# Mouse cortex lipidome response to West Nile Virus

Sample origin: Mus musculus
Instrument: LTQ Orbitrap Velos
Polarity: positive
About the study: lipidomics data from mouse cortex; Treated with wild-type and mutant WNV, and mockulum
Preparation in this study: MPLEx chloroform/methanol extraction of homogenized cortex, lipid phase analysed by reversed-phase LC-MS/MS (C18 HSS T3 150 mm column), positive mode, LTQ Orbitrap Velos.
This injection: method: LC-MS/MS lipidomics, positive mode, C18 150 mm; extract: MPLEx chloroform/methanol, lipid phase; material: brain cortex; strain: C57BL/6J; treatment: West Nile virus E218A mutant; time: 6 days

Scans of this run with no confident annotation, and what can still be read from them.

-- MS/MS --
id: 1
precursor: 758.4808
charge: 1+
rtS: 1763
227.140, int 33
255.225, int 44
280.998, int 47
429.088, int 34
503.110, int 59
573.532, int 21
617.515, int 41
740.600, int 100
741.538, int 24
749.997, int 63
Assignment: Best ion formula, uncertain: C44H64N5O6+. This ion alone may not settle the call. Much of the strong signal is not assigned to this ion.

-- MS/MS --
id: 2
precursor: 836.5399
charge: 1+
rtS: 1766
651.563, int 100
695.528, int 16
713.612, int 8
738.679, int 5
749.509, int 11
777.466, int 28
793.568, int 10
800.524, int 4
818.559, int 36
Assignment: Ion formula C46H79NO10P+; adduct and structure open. Class: Glycerophospholipids. A better scan would help confirm this.
Assigned peaks: m/z 749.509 C43H74O8P+ (C3H5NO2 lost); m/z 777.466 C43H70O10P+ (C3H9N lost)

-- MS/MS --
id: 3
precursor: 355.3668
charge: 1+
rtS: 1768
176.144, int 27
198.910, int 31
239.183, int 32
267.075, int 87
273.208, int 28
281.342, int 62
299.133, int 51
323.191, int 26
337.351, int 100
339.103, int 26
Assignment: Reads as siloxane background ion. A better scan would help confirm this.

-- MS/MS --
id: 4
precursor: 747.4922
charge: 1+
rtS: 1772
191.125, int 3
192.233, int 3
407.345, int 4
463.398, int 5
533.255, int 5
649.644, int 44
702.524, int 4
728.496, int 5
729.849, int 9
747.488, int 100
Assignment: Best ion formula, uncertain: C41H73NaO8P+. A better scan would help confirm this.

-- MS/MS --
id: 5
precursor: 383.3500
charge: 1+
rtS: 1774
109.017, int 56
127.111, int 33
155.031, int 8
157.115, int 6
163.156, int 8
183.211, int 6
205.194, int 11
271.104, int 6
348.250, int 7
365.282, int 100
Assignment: Best ion formula, uncertain: C24H47O3+. A better scan would help confirm this.

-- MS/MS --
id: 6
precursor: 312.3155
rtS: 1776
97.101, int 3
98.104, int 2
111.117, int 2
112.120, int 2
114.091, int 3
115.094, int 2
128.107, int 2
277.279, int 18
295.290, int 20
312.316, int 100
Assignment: Mass differences fit NH3 to 295.290, H2O + NH3 to 277.279. Low-mass fragments fit 111.117 C8H15+, 97.101 C7H13+. No confident formula. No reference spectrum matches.

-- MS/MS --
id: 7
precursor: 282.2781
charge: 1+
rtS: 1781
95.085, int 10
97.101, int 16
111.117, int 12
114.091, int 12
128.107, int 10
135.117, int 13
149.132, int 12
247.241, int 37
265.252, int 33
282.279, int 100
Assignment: Tentatively the lipid FA 18:1 amide (C18H35NO, [M+H]+).
Assigned peaks: m/z 95.085 C7H11+; m/z 97.101 C7H13+; m/z 111.117 C8H15+; m/z 114.091 C6H12NO+; m/z 128.107 C7H14NO+; m/z 135.117 C10H15+; m/z 149.132 C11H17+; m/z 247.241 C18H31+ (H2O + NH3 lost); m/z 265.252 C18H33O+ (NH3 lost); m/z 282.279 C18H36NO+ precursor

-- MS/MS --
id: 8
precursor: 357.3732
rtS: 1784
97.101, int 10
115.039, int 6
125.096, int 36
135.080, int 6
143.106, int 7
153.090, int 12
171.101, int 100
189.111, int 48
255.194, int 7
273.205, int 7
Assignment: Low-mass fragments fit 143.106 C8H15O2+, 135.080 C9H11O+, 125.096 C8H13O+, 115.039 C5H7O3+, 97.101 C7H13+. No confident formula. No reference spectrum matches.

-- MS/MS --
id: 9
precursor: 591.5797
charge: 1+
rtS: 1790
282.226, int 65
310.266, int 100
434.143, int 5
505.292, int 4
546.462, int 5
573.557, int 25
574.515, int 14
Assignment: Best ion formula, uncertain: C38H75N2O2+. A better scan would help confirm this.

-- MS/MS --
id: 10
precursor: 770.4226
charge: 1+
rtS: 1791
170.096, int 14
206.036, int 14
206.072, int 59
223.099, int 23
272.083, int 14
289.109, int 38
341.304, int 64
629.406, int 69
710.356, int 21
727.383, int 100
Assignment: Mass differences fit C2H8NO4P to 629.406. Low-mass fragments fit 170.096 C12H12N+. No confident formula. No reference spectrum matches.

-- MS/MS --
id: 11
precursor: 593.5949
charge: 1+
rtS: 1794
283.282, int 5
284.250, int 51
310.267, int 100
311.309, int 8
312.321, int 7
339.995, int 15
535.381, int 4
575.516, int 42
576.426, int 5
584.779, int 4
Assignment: Ion formula C38H77N2O2+; adduct and structure open. A better scan would help confirm this.

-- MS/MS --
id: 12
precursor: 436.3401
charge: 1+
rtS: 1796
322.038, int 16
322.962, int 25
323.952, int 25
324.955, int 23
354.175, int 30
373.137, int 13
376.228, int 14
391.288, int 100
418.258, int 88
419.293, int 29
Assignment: Best ion formula, uncertain: C26H46NO4+. A better scan would help confirm this. Much of the strong signal is not assigned to this ion.

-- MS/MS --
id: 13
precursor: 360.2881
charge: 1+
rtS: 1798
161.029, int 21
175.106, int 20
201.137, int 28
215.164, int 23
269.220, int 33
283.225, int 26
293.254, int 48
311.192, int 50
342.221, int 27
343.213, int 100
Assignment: Best ion formula, uncertain: C23H38NO2+. A better scan would help confirm this. Much of the strong signal is not assigned to this ion.

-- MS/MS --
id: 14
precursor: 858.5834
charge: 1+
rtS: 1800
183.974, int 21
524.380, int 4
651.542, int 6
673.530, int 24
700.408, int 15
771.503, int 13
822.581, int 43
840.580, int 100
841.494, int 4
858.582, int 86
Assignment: Best ion formula, uncertain: C46H85NO11P+. A better scan would help confirm this.

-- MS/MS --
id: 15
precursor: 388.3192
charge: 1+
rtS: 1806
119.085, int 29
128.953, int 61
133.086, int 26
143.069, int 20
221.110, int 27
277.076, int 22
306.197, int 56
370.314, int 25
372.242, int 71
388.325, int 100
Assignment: Best ion formula, uncertain: C25H42NO2+. A better scan would help confirm this.

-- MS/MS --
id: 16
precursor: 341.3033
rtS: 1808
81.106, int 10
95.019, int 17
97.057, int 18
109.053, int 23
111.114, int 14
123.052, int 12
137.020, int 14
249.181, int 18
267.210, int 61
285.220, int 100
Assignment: Ion formula C21H41O3+; adduct and structure open. A better scan would help confirm this.

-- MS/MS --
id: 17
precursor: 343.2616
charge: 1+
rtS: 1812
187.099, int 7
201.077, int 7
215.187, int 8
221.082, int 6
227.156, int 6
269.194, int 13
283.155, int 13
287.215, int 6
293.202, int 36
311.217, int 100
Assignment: Ion formula C23H35O2+; adduct and structure open. A better scan would help confirm this. Much of the strong signal is not assigned to this ion.

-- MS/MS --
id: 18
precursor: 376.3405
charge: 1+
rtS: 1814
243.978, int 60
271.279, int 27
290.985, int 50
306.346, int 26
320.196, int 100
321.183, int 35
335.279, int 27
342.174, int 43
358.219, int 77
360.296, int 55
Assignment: Best ion formula, uncertain: C21H46NO4+. A better scan would help confirm this.

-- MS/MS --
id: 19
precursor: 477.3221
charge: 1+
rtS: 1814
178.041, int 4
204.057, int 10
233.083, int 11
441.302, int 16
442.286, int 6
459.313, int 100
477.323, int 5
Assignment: Mass differences fit H2O to 459.313, 2 H2O to 441.302. Tentative formulas, best first: C28H46ClN2O2+ (score 0.63, explains 100%). The first would be C28H45ClN2O2 as [M+H]+. Assuming C28H46ClN2O2+: assigned ions: 459.313 C28H44ClN2O+, 442.286 C28H41ClNO+, 441.302 C28H42ClN2+, 233.083 C13H14ClN2+, 204.057 C12H11ClN+, 178.041 C10H9ClN+. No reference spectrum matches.

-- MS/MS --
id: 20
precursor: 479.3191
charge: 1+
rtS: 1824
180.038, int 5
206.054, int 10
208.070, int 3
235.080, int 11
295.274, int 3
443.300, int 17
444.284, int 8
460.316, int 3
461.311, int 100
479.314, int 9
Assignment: Mass differences fit H2O to 461.311, 2 H2O to 443.300. Tentative formulas, best first: C23H44N4NaO5+ (score 0.19, explains 87%). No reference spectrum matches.

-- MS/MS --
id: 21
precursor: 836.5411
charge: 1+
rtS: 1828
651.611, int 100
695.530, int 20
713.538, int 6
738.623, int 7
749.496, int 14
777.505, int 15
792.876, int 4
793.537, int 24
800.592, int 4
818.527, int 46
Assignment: Ion formula C46H79NO10P+; adduct and structure open. A better scan would help confirm this.

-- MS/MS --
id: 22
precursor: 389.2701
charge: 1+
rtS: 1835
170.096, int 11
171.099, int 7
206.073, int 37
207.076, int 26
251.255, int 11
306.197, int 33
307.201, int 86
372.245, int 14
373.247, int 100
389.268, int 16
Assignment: Mass differences fit NH3 to 372.245. Low-mass fragments fit 170.096 C12H12N+. No confident formula. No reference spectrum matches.

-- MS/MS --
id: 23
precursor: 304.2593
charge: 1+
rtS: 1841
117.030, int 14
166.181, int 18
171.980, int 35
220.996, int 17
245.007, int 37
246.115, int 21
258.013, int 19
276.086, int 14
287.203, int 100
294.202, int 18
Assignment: Ion formula C18H35NNaO+; adduct and structure open. This ion alone may not settle the call.

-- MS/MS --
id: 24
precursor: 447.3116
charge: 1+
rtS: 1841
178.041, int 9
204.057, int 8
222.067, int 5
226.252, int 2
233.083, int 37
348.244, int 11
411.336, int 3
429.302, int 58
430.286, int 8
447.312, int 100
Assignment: Mass differences fit NH3 to 430.286, H2O to 429.302. Tentative formulas, best first: C27H44ClN2O+ (score 0.51, explains 97%). The first would be C27H43ClN2O as [M+H]+. Assuming C27H44ClN2O+: fragment formulas: 430.286 C27H41ClNO+, 429.302 C27H42ClN2+, 411.336 C27H43N2O+, 348.244 C22H35ClN+, 233.083 C13H14ClN2+, 226.252 C15H32N+, 222.067 C12H13ClNO+, 204.057 C12H11ClN+, 178.041 C10H9ClN+. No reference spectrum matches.

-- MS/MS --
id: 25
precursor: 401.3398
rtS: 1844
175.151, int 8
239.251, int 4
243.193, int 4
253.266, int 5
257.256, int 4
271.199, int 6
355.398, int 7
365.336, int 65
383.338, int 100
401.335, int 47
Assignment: Ion formula C27H45O2+; adduct and structure open. A better scan would help confirm this. Much of the strong signal is not assigned to this ion.

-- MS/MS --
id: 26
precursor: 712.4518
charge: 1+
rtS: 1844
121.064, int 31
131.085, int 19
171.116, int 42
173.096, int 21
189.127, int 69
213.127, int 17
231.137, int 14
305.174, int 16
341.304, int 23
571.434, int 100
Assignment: Best ion formula, uncertain: C38H67NO9P+.
Assigned peaks: m/z 121.064 C8H9O+; m/z 131.085 C10H11+; m/z 171.116 C13H15+; m/z 173.096 C12H13O+; m/z 189.127 C13H17O+; m/z 213.127 C15H17O+; m/z 231.137 C15H19O2+; m/z 305.174 C18H25O4+; m/z 341.304 C21H41O3+; m/z 571.434 C36H59O5+

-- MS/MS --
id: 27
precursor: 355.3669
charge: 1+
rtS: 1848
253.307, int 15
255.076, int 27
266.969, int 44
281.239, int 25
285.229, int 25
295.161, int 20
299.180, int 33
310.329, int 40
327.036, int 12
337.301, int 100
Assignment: Reads as siloxane background ion. A better scan would help confirm this.

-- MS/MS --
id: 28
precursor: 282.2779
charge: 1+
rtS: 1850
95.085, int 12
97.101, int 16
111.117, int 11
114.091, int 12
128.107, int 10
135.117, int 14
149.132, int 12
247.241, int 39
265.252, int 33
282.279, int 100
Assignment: Tentatively the lipid FA 18:1 amide (C18H35NO, [M+H]+).
Assigned peaks: m/z 95.085 C7H11+; m/z 97.101 C7H13+; m/z 111.117 C8H15+; m/z 114.091 C6H12NO+; m/z 128.107 C7H14NO+; m/z 135.117 C10H15+; m/z 149.132 C11H17+; m/z 247.241 C18H31+ (H2O + NH3 lost); m/z 265.252 C18H33O+ (NH3 lost); m/z 282.279 C18H36NO+ precursor

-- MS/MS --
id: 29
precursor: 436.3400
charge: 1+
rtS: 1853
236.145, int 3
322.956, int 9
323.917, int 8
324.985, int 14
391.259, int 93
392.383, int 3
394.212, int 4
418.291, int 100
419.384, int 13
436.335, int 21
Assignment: Best ion formula, uncertain: C26H46NO4+. A better scan would help confirm this. Much of the strong signal is not assigned to this ion.

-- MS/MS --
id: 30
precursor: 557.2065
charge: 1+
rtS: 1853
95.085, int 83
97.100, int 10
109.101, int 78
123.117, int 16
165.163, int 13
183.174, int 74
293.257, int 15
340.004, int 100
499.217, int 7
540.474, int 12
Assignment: Low-mass fragments fit 165.163 C12H21+, 123.117 C9H15+, 109.101 C8H13+, 97.100 C7H13+, 95.085 C7H11+. No confident formula. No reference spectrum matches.

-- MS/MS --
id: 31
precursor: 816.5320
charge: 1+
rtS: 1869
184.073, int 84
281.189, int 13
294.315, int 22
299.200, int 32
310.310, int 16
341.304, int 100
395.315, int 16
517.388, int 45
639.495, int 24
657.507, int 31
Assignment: No confident formula. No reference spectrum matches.

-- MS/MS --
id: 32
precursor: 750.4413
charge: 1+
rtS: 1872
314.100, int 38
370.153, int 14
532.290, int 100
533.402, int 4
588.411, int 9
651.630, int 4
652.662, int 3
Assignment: Likely formula C44H61N3O6 ([M+Na]+, ion C44H61N3NaO6+). A better scan would help confirm this.
Assigned peaks: m/z 588.411 C35H55N3NaO3+
Chance of each structure for C44H61N3O6 [M+Na]+: CC(C)(C)c1cc(Cn2c(=O)n(Cc3cc(C(C)(C)C)c(O)c(C(C)(C)C)c3)c(=O)n(Cc3cc(C(C)(C)C)c(O)c(C(C)(C)C)c3)c2=O)ccc1O, p=17%; not listed, p=83%

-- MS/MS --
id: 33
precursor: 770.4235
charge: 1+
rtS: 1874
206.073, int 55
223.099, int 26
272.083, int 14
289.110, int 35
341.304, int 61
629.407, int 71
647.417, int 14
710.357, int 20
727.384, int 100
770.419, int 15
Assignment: Mass differences fit C2H8NO4P to 629.407. No confident formula. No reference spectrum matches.

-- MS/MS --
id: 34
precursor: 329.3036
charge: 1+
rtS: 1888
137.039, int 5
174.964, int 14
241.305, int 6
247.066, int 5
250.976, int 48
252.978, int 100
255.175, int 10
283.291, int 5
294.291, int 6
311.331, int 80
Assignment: Best ion formula, uncertain: C20H41O3+. Much of the strong signal is not assigned to this ion.
